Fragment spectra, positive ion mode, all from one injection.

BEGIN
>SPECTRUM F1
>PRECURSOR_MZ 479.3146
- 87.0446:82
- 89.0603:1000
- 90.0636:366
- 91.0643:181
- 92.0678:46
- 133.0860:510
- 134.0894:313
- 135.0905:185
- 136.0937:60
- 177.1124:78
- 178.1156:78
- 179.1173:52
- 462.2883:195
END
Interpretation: Fragments with one fitting formula: 89.0603 C4H9O2+, 87.0446 C4H7O2+. Possible markers: 89.0603 (polyethylene glycol unit). No formula scored well. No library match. Retention time: 244 s.

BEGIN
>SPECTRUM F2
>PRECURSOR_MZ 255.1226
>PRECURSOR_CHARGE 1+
- 97.0652:179 "C6H9O+"
- 107.0858:213 "C8H11+"
- 109.0651:339 "C7H9O+"
- 109.1015:241 "C8H13+"
- 111.0443:364 "C6H7O2+"
- 121.1013:253
- 123.0806:763
- 133.1012:184
- 135.0805:192
- 137.0961:265
- 139.0753:235 "C8H11O2+"
- 139.1117:492 "C9H15O+"
- 149.0961:452
- 151.0753:258 "C9H11O2+"
- 159.0804:237 "C11H11O+"
- 161.0597:190 "C10H9O2+"
- 161.0960:306 "C11H13O+"
- 167.1065:292 "C10H15O2+"
- 173.0960:312 "C12H13O+"
- 177.0909:526 "C11H13O2+"
- 179.1065:413 "C11H15O2+"
- 191.1065:1000 "C12H15O2+"
- 201.0909:534 "C13H13O2+"
- 209.1171:427 "C12H17O3+"
- 219.1016:740 "C13H15O3+"
- 219.1359:264
- 237.1118:539
- 255.1213:424 "C13H19O5+ precursor"
END
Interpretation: C13H19O5+; most likely C13H18O5 as [M+H]+. No structure assigned. Confidence 0.84. Retention time: 265 s.
Candidates for C13H18O5 [M+H]+, with the chance of each: CC12CCC3CCCC4CC(=O)OC(O1)C34OO2, p=19%; CC1CCC2CC(=O)OC3OC4CCC1C23OO4, p=4%; CC(=O)C=CC12OC1(C)C(=O)C(O)C(O)C2(C)C (in silico), p=3%; something else, p=74%

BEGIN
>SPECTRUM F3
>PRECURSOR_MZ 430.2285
- 87.0446:1000 "C4H7O2+"
- 89.0602:157 "C4H9O2+"
- 103.0393:66 "C4H7O3+"
- 117.0548:151 "C5H9O3+"
- 133.0860:105
- 413.2393:31
END
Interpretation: [M+NH4]+ of C17H32O11; best candidate, uncertain: COC(=O)COCCOCCOCCOCCOCCOCCOCC(=O)O. Confidence 0.57. Retention time: 268 s.
Candidates for C17H32O11 [M+NH4]+, with the chance of each: COC(=O)COCCOCCOCCOCCOCCOCCOCC(=O)O, p=57%; something else, p=43%

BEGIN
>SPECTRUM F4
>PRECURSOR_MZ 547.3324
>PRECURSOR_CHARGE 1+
- 87.0446:118 "C4H7O2+"
- 89.0602:1000 "C4H9O2+ from *CCOCCO"
- 131.0704:36
- 133.0860:582
- 177.1122:111 "C8H17O4+ from *CCOCCOCCOCCO"
END
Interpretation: Likely dodecaethylene glycol, OCCOCCOCCOCCOCCOCCOCCOCCOCCOCCOCCOCCO (C24H50O13, [M+H]+). Confidence 0.84. Retention time: 261 s.
Candidates for C24H50O13 [M+H]+, with the chance of each: dodecaethylene glycol, OCCOCCOCCOCCOCCOCCOCCOCCOCCOCCOCCOCCO, p=84%; something else, p=16%

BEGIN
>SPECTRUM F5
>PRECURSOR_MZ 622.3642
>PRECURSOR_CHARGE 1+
- 87.0446:110 "C4H7O2+"
- 89.0603:1000 "C4H9O2+"
- 131.0703:31
- 133.0861:731
- 177.1122:194 "C8H17O4+"
- 283.1754:31
- 415.2527:37
- 459.2800:260
END
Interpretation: C26H56NO15+; most likely C26H52O15 as [M+NH4]+. No structure assigned. Confidence 0.73. Retention time: 258 s.
Candidates for C26H52O15 [M+NH4]+, with the chance of each: CC1OC(OCCOCCOCCOCCOCCOCCOCCOCCOCCOCCO)C(O)C(O)C1O (in silico), p=10%; OCCOCCOCCOCCOCCOCCOCCOCCOCCOCCOC1CC(O)C(O)C(CO)O1 (in silico), p=3%; something else, p=87%

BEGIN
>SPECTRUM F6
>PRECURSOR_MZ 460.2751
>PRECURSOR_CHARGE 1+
- 87.0446:80 "C4H7O2+"
- 89.0602:1000 "C4H9O2+ from *CCOCCO"
- 117.0549:824 "C5H9O3+"
- 131.0704:33
- 133.0860:741
- 161.0809:90 "C7H13O4+"
- 177.1122:174 "C8H17O4+ from *CCOCCOCCOCCO"
- 205.1069:65 "C9H17O5+"
- 415.2536:105
- 443.2487:76
END
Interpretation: Likely COC(=O)COCCOCCOCCOCCOCCOCCOCCOCCO (C19H38O11, [M+NH4]+). Confidence 0.73. Retention time: 269 s.
Candidates for C19H38O11 [M+NH4]+, with the chance of each: COC(=O)COCCOCCOCCOCCOCCOCCOCCOCCO, p=73%; O=C(O)CCOCCOCCOCCOCCOCCOCCOCCOCCO, p=5%; something else, p=22%

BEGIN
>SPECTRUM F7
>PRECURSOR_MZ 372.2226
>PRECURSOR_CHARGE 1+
- 87.0446:39
- 89.0603:513 "C4H9O2+"
- 103.0394:32
- 117.0549:1000 "C5H9O3+"
- 133.0860:353
- 161.0809:98 "C7H13O4+"
- 177.1124:72 "C8H17O4+"
- 245.1172:45
- 263.1277:33
- 273.1120:45
- 291.1223:85
- 301.1431:35
- 309.1326:60
- 319.1169:92
- 319.1538:51
- 327.2015:45 "C14H31O8+"
- 337.1274:128
- 337.1641:44
- 355.1375:85
- 355.1946:94
END
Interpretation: [M+NH4]+ of C15H30O9; a weak lead is COC(=O)COCCOCCOCCOCCOCCOCCO or something close to it. Confidence 0.51. Retention time: 247 s.
Candidates for C15H30O9 [M+NH4]+, with the chance of each: COC(=O)COCCOCCOCCOCCOCCOCCO, p=17%; O=C(O)CCOCCOCCOCCOCCOCCOCCO, p=4%; something else, p=79%

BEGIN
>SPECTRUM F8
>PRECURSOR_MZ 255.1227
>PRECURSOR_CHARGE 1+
- 93.0704:159 "C7H9+"
- 95.0860:130 "C7H11+"
- 97.0653:224 "C6H9O+"
- 107.0859:191 "C8H11+"
- 109.0651:284 "C7H9O+"
- 109.1015:254 "C8H13+"
- 111.0444:1000 "C6H7O2+"
- 111.0807:138 "C7H11O+"
- 115.0756:229 "C6H11O2+"
- 121.1014:300
- 123.0807:362
- 133.1013:144
- 135.0805:143
- 137.0962:164
- 139.0754:162 "C8H11O2+"
- 139.1118:221 "C9H15O+"
- 149.0961:284
- 167.1067:483 "C10H15O2+"
- 173.0962:153 "C12H13O+"
- 177.0910:276 "C11H13O2+"
- 179.1067:245 "C11H15O2+"
- 191.1066:344 "C12H15O2+"
- 195.1015:201 "C11H15O3+"
- 209.1171:240 "C12H17O3+"
- 219.1016:309 "C13H15O3+"
- 219.1367:138
- 237.1118:315
- 255.1213:224 "C13H19O5+ precursor"
END
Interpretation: C13H19O5+; most likely C13H18O5 as [M+H]+. No structure assigned. Confidence 0.89. Retention time: 285 s.
Candidates for C13H18O5 [M+H]+, with the chance of each: CC(=O)C(CC(=O)O)C1=C(O)CC(C)(C)CC1=O, p=12%; something else, p=88%

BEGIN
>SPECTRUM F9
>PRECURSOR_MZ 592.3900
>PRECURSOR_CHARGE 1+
- 87.0446:111 "C4H7O2+"
- 89.0603:1000 "C4H9O2+"
- 131.0704:40
- 133.0860:752
- 177.1122:191 "C8H17O4+"
- 221.1382:37
- 415.2537:125
- 547.3326:68 "C24H51O13+"
- 592.3915:57 "C26H58NO13+ precursor"
END
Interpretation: C26H58NO13+; most likely C26H54O13 as [M+NH4]+. No structure assigned. Class: Organooxygen compounds. Confidence 0.77. Retention time: 258 s.
Candidates for C26H54O13 [M+NH4]+, with the chance of each: CCOCCOCCOCCOCCOCCOCCOCCOCCOCCOCCOCCOCCO, p=43%; OCCOCCOCCOCCOCCOCCCCOCCOCCOCCOCCOCCOCCO, p=5%; something else, p=52%

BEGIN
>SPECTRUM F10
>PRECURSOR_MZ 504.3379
- 87.0446:108 "C4H7O2+"
- 89.0602:1000 "C4H9O2+"
- 90.0635:168
- 103.0394:153 "C4H7O3+"
- 131.0704:36
- 133.0860:586
- 134.0893:156
- 177.1121:119 "C8H17O4+"
- 178.1155:37
- 459.2798:50
END
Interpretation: C22H50NO11+; most likely C22H46O11 as [M+NH4]+. No structure assigned. Confidence 0.85. Retention time: 250 s.
Candidates for C22H46O11 [M+NH4]+, with the chance of each: CCOCCOCCOCCOCCOCCOCCOCCOCCOCCOCCO, p=10%; OCCOCCOCCOCCOCCCCOCCOCCOCCOCCOCCO, p=7%; something else, p=83%

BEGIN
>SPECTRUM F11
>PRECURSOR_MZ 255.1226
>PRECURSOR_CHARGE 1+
- 93.0704:106 "C7H9+"
- 97.0653:103 "C6H9O+"
- 107.0859:143 "C8H11+"
- 109.0651:245 "C7H9O+"
- 109.1015:274 "C8H13+"
- 111.0444:1000 "C6H7O2+"
- 111.0807:137 "C7H11O+"
- 121.1014:238
- 123.0806:326
- 123.1170:106 "C9H15+"
- 133.1013:124
- 135.0805:118
- 137.0961:114
- 139.0754:129 "C8H11O2+"
- 139.1118:261 "C9H15O+"
- 149.0961:250
- 153.0910:97 "C9H13O2+"
- 167.1066:492 "C10H15O2+"
- 173.0961:156 "C12H13O+"
- 177.0910:225 "C11H13O2+"
- 179.1066:192 "C11H15O2+"
- 191.1066:360 "C12H15O2+"
- 195.1015:140 "C11H15O3+"
- 201.0909:166 "C13H13O2+"
- 209.1171:215 "C12H17O3+"
- 219.1017:292 "C13H15O3+"
- 237.1120:272 "C13H17O4+"
- 255.1223:203 "C13H19O5+ precursor"
END
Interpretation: C13H19O5+; most likely C13H18O5 as [M+H]+. No structure assigned. Confidence 0.89. Retention time: 279 s.
Candidates for C13H18O5 [M+H]+, with the chance of each: CC(=O)C(CC(=O)O)C1=C(O)CC(C)(C)CC1=O, p=12%; something else, p=88%

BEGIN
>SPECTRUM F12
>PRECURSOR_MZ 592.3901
- 87.0446:142 "C4H7O2+"
- 89.0602:1000 "C4H9O2+"
- 90.0635:114
- 103.0393:113 "C4H7O3+"
- 131.0704:41 "C6H11O3+"
- 133.0860:607
- 134.0893:106
- 177.1121:119 "C8H17O4+"
END
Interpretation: C26H58NO13+; most likely C26H54O13 as [M+NH4]+. No structure assigned. Confidence 0.76. Retention time: 271 s.
Candidates for C26H54O13 [M+NH4]+, with the chance of each: CCOCCOCCOCCOCCOCCOCCOCCOCCOCCOCCOCCOCCO, p=43%; OCCOCCOCCOCCOCCOCCCCOCCOCCOCCOCCOCCOCCO, p=5%; something else, p=52%

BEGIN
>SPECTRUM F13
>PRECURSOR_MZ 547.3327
- 87.0446:113 "C4H7O2+"
- 89.0602:1000 "C4H9O2+ from *CCOCCO"
- 131.0703:36
- 133.0860:534
- 177.1122:99 "C8H17O4+ from *CCOCCOCCOCCO"
END
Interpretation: Likely dodecaethylene glycol, OCCOCCOCCOCCOCCOCCOCCOCCOCCOCCOCCOCCO (C24H50O13, [M+H]+). Class: Organooxygen compounds. Confidence 0.84. Retention time: 256 s.
Candidates for C24H50O13 [M+H]+, with the chance of each: dodecaethylene glycol, OCCOCCOCCOCCOCCOCCOCCOCCOCCOCCOCCOCCO, p=84%; something else, p=16%

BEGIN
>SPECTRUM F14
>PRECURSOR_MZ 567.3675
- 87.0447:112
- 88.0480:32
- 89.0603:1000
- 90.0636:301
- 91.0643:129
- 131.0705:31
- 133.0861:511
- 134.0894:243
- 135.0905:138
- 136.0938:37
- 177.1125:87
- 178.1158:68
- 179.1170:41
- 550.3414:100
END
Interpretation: Fragments with one fitting formula: 89.0603 C4H9O2+, 87.0447 C4H7O2+. Possible markers: 89.0603 (polyethylene glycol unit). No formula scored well. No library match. Retention time: 261 s.

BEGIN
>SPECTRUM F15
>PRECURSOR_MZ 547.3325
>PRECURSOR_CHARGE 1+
- 87.0446:118 "C4H7O2+"
- 89.0602:1000 "C4H9O2+ from *CCOCCO"
- 131.0703:35
- 133.0860:560
- 177.1121:109 "C8H17O4+ from *CCOCCOCCOCCO"
END
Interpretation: Likely dodecaethylene glycol, OCCOCCOCCOCCOCCOCCOCCOCCOCCOCCOCCOCCO (C24H50O13, [M+H]+). Class: Organooxygen compounds. Confidence 0.84. Retention time: 267 s.
Candidates for C24H50O13 [M+H]+, with the chance of each: dodecaethylene glycol, OCCOCCOCCOCCOCCOCCOCCOCCOCCOCCOCCOCCO, p=84%; something else, p=16%

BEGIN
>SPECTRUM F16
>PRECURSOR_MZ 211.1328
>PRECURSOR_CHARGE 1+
- 81.0705:58 "C6H9+"
- 93.0704:52 "C7H9+"
- 95.0860:50 "C7H11+"
- 97.0653:92 "C6H9O+"
- 105.0703:52 "C8H9+"
- 107.0859:161 "C8H11+"
- 109.0651:85 "C7H9O+"
- 109.1015:114 "C8H13+"
- 111.0808:89 "C7H11O+"
- 115.0756:75 "C6H11O2+"
- 119.0857:217 "C9H11+"
- 121.1014:68
- 123.0806:177
- 123.1170:166 "C9H15+"
- 133.1013:101
- 135.0805:60
- 147.1168:380 "C11H15+"
- 151.0760:60 "C9H11O2+"
- 151.1117:1000 "C10H15O+"
- 153.0908:55 "C9H13O2+"
- 165.0909:54 "C10H13O2+"
- 165.1274:97 "C11H17O+"
- 169.0471:72
- 169.0859:45 "C9H13O3+"
- 175.1117:148 "C12H15O+"
- 193.0860:59
- 193.1222:222 "C12H17O2+"
- 211.1294:88
END
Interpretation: C12H19O3+; most likely C12H18O3 as [M+H]+. No structure assigned. Confidence 0.86. Retention time: 266 s.

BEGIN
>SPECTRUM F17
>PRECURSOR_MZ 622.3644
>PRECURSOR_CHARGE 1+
- 87.0446:87 "C4H7O2+"
- 89.0603:1000 "C4H9O2+"
- 131.0703:34
- 133.0860:707
- 177.1122:184 "C8H17O4+"
- 221.1382:34
- 415.2538:32
- 459.2800:275
END
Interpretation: C26H56NO15+; most likely C26H52O15 as [M+NH4]+. No structure assigned. Confidence 0.73. Retention time: 244 s.
Candidates for C26H52O15 [M+NH4]+, with the chance of each: CC1OC(OCCOCCOCCOCCOCCOCCOCCOCCOCCOCCO)C(O)C(O)C1O (in silico), p=10%; OCCOCCOCCOCCOCCOCCOCCOCCOCCOCCOC1CC(O)C(O)C(CO)O1 (in silico), p=3%; something else, p=87%

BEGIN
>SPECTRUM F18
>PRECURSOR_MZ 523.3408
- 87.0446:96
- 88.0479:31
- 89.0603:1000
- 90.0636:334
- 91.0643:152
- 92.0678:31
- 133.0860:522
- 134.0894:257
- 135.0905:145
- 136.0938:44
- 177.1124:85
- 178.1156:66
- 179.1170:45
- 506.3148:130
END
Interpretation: Fragments with one fitting formula: 89.0603 C4H9O2+, 87.0446 C4H7O2+. Possible markers: 89.0603 (polyethylene glycol unit). No formula scored well. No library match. Retention time: 251 s.

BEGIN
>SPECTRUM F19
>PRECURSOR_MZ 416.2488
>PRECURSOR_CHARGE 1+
- 85.0289:30
- 87.0447:51 "C4H7O2+"
- 89.0602:658 "C4H9O2+"
- 104.1074:62
- 117.0549:1000 "C5H9O3+"
- 133.0860:470
- 161.0811:100 "C7H13O4+"
- 177.1122:125 "C8H17O4+"
- 221.1379:34
- 317.1380:31
- 363.1432:48
- 371.2275:44
- 381.1162:33
- 381.1539:41
- 399.2218:91
END
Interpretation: [M+NH4]+ of C17H34O10; a weak lead is COC(=O)COCCOCCOCCOCCOCCOCCOCCO or something close to it. Confidence 0.52. Retention time: 259 s.
Candidates for C17H34O10 [M+NH4]+, with the chance of each: COC(=O)COCCOCCOCCOCCOCCOCCOCCO, p=38%; something else, p=62%

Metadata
Source given for the study: environmental samples
Acquired on: Q Exactive
Extract: PPL solid-phase extraction
Method: positive mode
Material: seawater dissolved organic matter
Study: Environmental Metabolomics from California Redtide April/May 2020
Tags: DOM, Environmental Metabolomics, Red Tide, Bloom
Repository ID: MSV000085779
